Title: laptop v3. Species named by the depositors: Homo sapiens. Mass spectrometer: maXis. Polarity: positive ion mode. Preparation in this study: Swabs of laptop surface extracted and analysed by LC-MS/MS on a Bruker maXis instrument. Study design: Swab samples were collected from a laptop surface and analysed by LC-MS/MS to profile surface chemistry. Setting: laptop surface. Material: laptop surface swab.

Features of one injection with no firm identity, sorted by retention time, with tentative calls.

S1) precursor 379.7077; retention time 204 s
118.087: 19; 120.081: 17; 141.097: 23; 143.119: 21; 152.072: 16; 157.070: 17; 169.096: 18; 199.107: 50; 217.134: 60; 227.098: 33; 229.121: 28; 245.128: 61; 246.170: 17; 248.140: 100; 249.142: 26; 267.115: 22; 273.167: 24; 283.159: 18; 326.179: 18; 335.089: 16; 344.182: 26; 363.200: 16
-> Fragments with one fitting formula: 120.081 C8H10N+, 118.087 C5H12NO2+.

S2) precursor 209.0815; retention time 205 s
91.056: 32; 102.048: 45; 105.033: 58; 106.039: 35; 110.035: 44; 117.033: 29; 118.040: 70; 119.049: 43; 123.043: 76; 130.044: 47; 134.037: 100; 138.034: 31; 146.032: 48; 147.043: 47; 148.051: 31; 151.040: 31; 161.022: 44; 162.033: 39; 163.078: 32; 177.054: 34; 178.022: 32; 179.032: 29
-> Composition C11H13O4+; not identified further.

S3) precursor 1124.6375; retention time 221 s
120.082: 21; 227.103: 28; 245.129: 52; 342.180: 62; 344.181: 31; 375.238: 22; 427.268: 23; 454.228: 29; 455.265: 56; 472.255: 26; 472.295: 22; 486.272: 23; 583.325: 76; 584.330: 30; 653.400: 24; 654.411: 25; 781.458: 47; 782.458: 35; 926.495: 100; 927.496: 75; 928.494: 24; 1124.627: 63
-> Fragments with one fitting formula: 120.082 C8H10N+.

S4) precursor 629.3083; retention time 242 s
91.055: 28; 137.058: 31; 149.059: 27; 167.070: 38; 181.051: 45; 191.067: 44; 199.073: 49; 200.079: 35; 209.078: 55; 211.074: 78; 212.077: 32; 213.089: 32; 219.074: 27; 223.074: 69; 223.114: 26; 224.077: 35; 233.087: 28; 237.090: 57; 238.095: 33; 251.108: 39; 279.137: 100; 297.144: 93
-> Composition C38H45O8+; not identified further. A better scan would help confirm this. Much of the strong signal is not assigned to this ion.

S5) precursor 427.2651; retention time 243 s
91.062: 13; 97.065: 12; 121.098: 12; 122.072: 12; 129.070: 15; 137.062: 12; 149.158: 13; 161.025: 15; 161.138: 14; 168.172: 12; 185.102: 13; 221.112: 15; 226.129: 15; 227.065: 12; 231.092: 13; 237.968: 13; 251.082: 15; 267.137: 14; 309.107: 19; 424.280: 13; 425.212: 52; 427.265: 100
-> Fragments with one fitting formula: 129.070 C10H9+, 97.065 C6H9O+.

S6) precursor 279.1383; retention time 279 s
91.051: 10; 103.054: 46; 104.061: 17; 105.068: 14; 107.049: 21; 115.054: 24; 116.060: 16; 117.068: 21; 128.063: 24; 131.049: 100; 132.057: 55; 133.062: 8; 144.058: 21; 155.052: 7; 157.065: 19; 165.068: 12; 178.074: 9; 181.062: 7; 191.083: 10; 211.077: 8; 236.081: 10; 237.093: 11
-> Composition C19H19O2+; not identified further. A better scan would help confirm this. (p = 0.95).
Peak assignments: 157.065 C11H9O+; 144.058 C10H8O+•; 132.057 C9H8O+•; 131.049 C9H7O+; 128.063 C10H8+•; 115.054 C9H7+; 107.049 C7H7O+; 103.054 C8H7+

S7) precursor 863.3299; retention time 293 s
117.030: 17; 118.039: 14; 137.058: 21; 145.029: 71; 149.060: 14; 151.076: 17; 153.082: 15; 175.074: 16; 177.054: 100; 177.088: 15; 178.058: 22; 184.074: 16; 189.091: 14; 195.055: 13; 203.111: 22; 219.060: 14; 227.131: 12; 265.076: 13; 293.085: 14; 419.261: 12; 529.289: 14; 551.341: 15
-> Fragments with one fitting formula: 151.076 C9H11O2+, 118.039 C6H4N3+.

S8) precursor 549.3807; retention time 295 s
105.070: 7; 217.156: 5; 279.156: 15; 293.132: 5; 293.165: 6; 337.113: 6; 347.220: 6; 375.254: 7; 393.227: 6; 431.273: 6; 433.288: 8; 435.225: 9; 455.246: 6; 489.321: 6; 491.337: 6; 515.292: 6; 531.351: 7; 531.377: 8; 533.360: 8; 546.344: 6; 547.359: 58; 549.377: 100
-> Ion formula probably C32H53O7+. A better scan would help confirm this.
